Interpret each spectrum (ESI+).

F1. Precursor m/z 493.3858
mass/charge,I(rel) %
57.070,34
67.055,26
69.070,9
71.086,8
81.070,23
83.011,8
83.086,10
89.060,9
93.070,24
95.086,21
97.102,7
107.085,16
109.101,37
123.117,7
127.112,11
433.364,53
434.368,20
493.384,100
Small ions: 127.112 C8H15O+, 123.117 C9H15+, 109.101 C8H13+, 107.085 C8H11+, 97.102 C7H13+, 95.086 C7H11+, 93.070 C7H9+, 89.060 C4H9O2+, 83.086 C6H11+, 81.070 C6H9+, 71.086 C5H11+, 69.070 C5H9+, 67.055 C5H7+, 57.070 C4H9+. Commonly read as 89.060 (polyethylene glycol unit), though other structures fit. Formula: undetermined. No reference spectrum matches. Eluted at 480 s.

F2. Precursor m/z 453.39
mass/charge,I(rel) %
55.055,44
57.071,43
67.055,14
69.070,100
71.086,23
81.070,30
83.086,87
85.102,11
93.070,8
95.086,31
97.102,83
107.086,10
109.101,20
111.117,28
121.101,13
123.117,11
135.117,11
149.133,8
Small ions: 149.133 C11H17+, 135.117 C10H15+, 123.117 C9H15+, 121.101 C9H13+, 111.117 C8H15+, 109.101 C8H13+, 107.086 C8H11+, 97.102 C7H13+, 95.086 C7H11+, 93.070 C7H9+, 85.102 C6H13+, 83.086 C6H11+, 81.070 C6H9+, 71.086 C5H11+, 69.070 C5H9+. Formula: undetermined. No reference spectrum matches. Eluted at 481 s.

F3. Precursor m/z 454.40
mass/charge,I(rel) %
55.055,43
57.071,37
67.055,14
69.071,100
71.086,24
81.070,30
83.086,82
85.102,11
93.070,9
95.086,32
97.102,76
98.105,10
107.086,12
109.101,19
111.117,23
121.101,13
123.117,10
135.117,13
Small ions: 135.117 C10H15+, 123.117 C9H15+, 121.101 C9H13+, 111.117 C8H15+, 109.101 C8H13+, 107.086 C8H11+, 97.102 C7H13+, 95.086 C7H11+, 93.070 C7H9+, 85.102 C6H13+, 83.086 C6H11+, 81.070 C6H9+, 71.086 C5H11+. Formula: undetermined. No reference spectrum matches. Eluted at 481 s.

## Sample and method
Organism or sample type: Euphorbiaceae
Mass spectrometer: Q-Exactive Plus
Preparation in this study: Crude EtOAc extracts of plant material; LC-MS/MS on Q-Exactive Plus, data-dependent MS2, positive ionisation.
Extract: ethyl acetate
Setting: New Caledonia
Method: Q-Exactive Plus, ddMS2, positive mode
Material: plant crude extract
Study: New Caledonian Euphorbiaceae part2
